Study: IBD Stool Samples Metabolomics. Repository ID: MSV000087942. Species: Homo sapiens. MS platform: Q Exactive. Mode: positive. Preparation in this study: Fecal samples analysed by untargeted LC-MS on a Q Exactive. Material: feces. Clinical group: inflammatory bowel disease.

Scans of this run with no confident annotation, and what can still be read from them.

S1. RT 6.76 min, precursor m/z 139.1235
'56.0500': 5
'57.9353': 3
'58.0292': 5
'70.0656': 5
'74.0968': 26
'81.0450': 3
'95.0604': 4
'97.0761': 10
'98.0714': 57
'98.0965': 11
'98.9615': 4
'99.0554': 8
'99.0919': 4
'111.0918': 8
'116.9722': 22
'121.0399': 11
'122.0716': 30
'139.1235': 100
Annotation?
Ion formula probably C8H15N2+. This spectrum alone may not be enough to confirm it.

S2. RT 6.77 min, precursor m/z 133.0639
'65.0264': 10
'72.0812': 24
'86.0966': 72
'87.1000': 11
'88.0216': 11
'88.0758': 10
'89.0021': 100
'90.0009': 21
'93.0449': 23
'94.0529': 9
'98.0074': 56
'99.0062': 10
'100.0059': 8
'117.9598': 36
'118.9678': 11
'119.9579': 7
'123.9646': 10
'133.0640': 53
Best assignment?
Low-mass fragments fit 93.0449 C5H5N2+, 86.0966 C5H12N+, 72.0812 C4H10N+. Possible markers: 86.0966 (leucine or isoleucine immonium).

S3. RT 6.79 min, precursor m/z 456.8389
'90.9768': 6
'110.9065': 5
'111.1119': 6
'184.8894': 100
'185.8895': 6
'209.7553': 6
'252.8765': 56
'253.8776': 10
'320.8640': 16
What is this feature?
Reads as inorganic or metal-containing ion. Estimated probability 0.80.

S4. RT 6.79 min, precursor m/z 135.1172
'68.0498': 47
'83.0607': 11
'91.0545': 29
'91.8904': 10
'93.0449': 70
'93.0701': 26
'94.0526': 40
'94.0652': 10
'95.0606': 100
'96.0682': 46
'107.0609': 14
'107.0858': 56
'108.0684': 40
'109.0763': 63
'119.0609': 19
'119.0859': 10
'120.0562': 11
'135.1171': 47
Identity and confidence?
Composition C10H15+; not identified further. A better scan would help confirm this. Much of the strong signal is not assigned to this ion.

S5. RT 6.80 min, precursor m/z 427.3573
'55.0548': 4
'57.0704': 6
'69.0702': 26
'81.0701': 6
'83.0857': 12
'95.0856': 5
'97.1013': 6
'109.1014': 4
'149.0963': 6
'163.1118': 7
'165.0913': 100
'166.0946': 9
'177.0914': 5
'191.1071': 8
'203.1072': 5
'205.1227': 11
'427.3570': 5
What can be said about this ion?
Ion C29H47O2+, likely [M+H]+ of C29H46O2; structure open. Likely class: Prenol lipids. Estimated probability 0.84.
Possible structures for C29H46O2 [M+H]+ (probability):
CC(C)=CCCC(C)=CCCC(C)CCCC1(C)CCc2c(C)c(O)c(C)c(C)c2O1 49%
other 51%
Fragment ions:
427.3570: C29H47O2+ precursor
205.1227: C13H17O2+
203.1072: C13H15O2+
191.1071: C12H15O2+
177.0914: C11H13O2+
165.0913: C10H13O2+
163.1118: C11H15O+
149.0963: C10H13O+
109.1014: C8H13+
97.1013: C7H13+
95.0856: C7H11+
83.0857: C6H11+
81.0701: C6H9+
69.0702: C5H9+
57.0704: C4H9+
55.0548: C4H7+

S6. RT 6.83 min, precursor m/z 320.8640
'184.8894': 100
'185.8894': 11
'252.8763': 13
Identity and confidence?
Reads as inorganic or metal-containing ion. Estimated probability 0.80.

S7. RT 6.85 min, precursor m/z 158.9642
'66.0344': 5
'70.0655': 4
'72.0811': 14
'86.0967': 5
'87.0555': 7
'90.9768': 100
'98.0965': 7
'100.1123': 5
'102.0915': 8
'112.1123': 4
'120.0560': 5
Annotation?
Not annotated.

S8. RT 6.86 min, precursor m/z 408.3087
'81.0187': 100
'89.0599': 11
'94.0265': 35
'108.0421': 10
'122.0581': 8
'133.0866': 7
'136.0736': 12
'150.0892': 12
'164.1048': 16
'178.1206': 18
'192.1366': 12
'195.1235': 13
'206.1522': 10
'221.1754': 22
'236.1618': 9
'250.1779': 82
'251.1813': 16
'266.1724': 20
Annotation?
Low-mass fragments fit 133.0866 C6H13O3+, 89.0599 C4H9O2+.

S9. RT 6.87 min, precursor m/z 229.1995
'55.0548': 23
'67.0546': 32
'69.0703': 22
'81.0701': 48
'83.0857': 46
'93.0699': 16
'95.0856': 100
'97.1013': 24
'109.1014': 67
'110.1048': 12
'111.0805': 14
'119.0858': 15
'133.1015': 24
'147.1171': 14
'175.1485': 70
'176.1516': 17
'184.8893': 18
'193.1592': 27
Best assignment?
Composition C13H26NO2+; not identified further. The selected precursor is its M+1 isotope peak. Estimated probability 0.98.

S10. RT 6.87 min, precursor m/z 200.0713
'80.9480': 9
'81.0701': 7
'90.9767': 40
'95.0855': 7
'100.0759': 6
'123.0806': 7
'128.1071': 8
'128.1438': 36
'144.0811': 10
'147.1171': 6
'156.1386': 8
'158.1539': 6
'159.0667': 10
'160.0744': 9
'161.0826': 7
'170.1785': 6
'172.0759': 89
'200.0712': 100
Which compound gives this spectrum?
Ion formula probably C12H10NO2+. This spectrum alone may not be enough to confirm it. Estimated probability 0.53.
Fragment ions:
200.0712: C12H10NO2+ precursor
172.0759: C11H10NO+
144.0811: C10H10N+

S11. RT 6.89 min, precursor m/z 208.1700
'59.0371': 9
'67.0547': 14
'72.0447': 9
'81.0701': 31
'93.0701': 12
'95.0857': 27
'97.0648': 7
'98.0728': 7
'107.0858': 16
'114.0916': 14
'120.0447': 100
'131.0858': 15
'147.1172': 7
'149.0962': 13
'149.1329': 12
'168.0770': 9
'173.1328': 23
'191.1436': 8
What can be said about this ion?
Composition C13H22NO+; not identified further. Estimated probability 0.96.
Fragment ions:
191.1436: C13H19O+
173.1328: C13H17+
149.1329: C11H17+
149.0962: C10H13O+
147.1172: C11H15+
131.0858: C10H11+
114.0916: C6H12NO+
107.0858: C8H11+
97.0648: C6H9O+
95.0857: C7H11+
93.0701: C7H9+
81.0701: C6H9+
72.0447: C3H6NO+
67.0547: C5H7+

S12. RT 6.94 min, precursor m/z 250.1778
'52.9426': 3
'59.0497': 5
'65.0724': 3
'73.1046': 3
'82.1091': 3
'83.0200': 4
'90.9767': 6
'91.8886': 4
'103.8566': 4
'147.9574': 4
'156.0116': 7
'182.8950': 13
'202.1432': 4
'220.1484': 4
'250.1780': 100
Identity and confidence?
Composition C13H25NNaO2+; not identified further. Another ion of the same compound would help confirm this.

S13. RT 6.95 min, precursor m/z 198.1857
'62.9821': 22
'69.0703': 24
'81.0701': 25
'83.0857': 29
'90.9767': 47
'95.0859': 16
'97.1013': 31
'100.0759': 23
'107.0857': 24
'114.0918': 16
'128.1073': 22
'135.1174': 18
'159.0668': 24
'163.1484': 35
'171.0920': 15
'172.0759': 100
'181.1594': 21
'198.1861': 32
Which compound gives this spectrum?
Ion C12H24NO+, likely [M+H]+ of C12H23NO; structure open. Estimated probability 0.86.
Fragment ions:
198.1861: C12H24NO+ precursor
181.1594: C12H21O+
163.1484: C12H19+
135.1174: C10H15+
128.1073: C7H14NO+
114.0918: C6H12NO+
107.0857: C8H11+
100.0759: C5H10NO+
97.1013: C7H13+
95.0859: C7H11+
83.0857: C6H11+
81.0701: C6H9+
69.0703: C5H9+

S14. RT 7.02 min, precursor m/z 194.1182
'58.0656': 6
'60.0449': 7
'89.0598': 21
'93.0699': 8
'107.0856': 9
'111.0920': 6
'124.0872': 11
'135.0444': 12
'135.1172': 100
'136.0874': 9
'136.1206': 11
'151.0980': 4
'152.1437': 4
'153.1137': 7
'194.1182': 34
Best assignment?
Ion formula probably C11H16NO2+. This spectrum alone may not be enough to confirm it. Estimated probability 0.72.
Fragment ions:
194.1182: C11H16NO2+ precursor
135.1172: C10H15+
135.0444: C8H7O2+
107.0856: C8H11+
93.0699: C7H9+
60.0449: C2H6NO+
58.0656: C3H8N+

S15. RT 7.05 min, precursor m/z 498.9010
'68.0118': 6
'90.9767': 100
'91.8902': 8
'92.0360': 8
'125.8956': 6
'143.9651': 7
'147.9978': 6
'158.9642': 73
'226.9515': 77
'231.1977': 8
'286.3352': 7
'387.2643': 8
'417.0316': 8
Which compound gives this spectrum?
Probably not a sample metabolite as such: salt cluster ion, C7H3O10F6Na6+. Estimated probability 0.96.

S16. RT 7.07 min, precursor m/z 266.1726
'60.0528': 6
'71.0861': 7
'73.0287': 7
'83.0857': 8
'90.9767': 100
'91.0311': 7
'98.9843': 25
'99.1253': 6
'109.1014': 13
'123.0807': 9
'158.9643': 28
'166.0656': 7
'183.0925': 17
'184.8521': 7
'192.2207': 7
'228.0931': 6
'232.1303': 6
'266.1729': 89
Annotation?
Ion formula probably C13H25NNaO3+. Another ion of the same compound would help confirm this. Much of the strong signal is not assigned to this ion.

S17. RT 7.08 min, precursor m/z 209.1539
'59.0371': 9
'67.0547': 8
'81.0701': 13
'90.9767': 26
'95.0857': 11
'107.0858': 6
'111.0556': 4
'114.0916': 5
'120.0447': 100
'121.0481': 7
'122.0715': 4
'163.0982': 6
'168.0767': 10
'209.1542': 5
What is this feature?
Ion formula probably C13H21O2+. Much of the strong signal is not assigned to this ion.

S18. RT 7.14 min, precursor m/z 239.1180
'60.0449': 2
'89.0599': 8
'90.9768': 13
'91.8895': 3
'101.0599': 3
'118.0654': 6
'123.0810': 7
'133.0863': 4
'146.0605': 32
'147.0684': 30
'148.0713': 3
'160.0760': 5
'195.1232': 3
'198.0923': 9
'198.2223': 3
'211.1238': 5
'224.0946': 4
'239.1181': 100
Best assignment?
Ion C15H15N2O+, likely [M+H]+ of C15H14N2O; structure open. Estimated probability 0.88.
Possible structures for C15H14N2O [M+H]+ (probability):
1-methyl-3-(pyridin-4-ylmethyl)-3H-indol-2-one, CN1C(=O)C(Cc2ccncc2)c2ccccc21 10%
1-methyl-3-(pyridin-3-ylmethyl)-3H-indol-2-one, CN1C(=O)C(Cc2cccnc2)c2ccccc21 3%
other 87%
Fragment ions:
239.1181: C15H15N2O+ precursor
224.0946: C14H12N2O+•
211.1238: C14H15N2+
198.0923: C13H12NO+
160.0760: C10H10NO+
147.0684: C9H9NO+•
146.0605: C9H8NO+
123.0810: C8H11O+
118.0654: C8H8N+
60.0449: C2H6NO+

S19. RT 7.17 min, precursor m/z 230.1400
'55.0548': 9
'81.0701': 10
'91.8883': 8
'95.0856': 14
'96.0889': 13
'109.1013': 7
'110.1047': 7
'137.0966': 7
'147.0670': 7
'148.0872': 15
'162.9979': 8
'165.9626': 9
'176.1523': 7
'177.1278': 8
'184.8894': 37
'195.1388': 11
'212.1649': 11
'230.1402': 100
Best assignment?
Ion formula probably C12H16N5+. This spectrum alone may not be enough to confirm it.

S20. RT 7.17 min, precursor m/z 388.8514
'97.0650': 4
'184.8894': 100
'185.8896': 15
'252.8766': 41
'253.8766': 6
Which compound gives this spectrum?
Reads as inorganic or metal-containing ion. Estimated probability 0.80.

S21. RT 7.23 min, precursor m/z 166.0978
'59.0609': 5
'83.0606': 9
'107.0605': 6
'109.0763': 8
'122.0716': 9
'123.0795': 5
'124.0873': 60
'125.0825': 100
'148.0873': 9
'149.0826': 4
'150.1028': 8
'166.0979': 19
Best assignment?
Ion C8H12N3O+, likely [M+H]+ of C8H11N3O; structure open.

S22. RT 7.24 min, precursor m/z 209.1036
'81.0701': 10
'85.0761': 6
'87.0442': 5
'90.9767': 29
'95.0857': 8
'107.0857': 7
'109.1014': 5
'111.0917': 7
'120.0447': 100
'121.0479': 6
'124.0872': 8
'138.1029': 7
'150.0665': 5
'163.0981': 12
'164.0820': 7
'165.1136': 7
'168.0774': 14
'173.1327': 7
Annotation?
Ion C9H13N4O2+, likely [M+H]+ of C9H12N4O2; structure open. Estimated probability 0.74.
Fragment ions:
168.0774: C7H10N3O2+
165.1136: C8H13N4+
164.0820: C8H10N3O+
163.0981: C8H11N4+
150.0665: C7H8N3O+
138.1029: C7H12N3+
124.0872: C6H10N3+
120.0447: C7H6NO+
111.0917: C6H11N2+
95.0857: C7H11+
87.0442: C4H7O2+
85.0761: C4H9N2+
81.0701: C6H9+

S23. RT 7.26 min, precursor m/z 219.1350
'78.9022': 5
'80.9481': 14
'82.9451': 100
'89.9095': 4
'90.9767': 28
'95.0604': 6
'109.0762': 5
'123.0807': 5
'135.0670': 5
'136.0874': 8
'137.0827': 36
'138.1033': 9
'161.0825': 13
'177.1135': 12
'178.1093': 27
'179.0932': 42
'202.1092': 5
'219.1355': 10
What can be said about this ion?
Ion formula probably C10H15N6+. Another ion of the same compound would help confirm this. Much of the strong signal is not assigned to this ion.

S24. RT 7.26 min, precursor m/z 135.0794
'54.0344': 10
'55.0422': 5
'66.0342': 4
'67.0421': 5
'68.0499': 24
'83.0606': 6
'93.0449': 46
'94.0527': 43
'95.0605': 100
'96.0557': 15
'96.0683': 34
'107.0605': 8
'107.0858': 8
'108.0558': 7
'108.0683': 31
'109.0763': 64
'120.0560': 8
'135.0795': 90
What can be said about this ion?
Mass differences fit HCN to 108.0683. Low-mass fragments fit 120.0560 C6H6N3+, 108.0558 C5H6N3+, 107.0858 C8H11+, 107.0605 C6H7N2+, 96.0557 C4H6N3+, 95.0605 C5H7N2+, 93.0449 C5H5N2+, 68.0499 C4H6N+.

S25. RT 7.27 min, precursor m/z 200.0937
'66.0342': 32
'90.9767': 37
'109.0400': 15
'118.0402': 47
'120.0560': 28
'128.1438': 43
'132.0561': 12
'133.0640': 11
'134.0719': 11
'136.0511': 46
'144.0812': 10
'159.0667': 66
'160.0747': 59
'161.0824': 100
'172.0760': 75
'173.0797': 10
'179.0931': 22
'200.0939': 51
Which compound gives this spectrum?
Ion formula probably C10H10N5+. This spectrum alone may not be enough to confirm it. Estimated probability 0.80.
Fragment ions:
200.0939: C10H10N5+ precursor
161.0824: C8H9N4+
160.0747: C8H8N4+•
159.0667: C8H7N4+
134.0719: C7H8N3+
133.0640: C7H7N3+•
132.0561: C7H6N3+
120.0560: C6H6N3+
118.0402: C6H4N3+
66.0342: C4H4N+
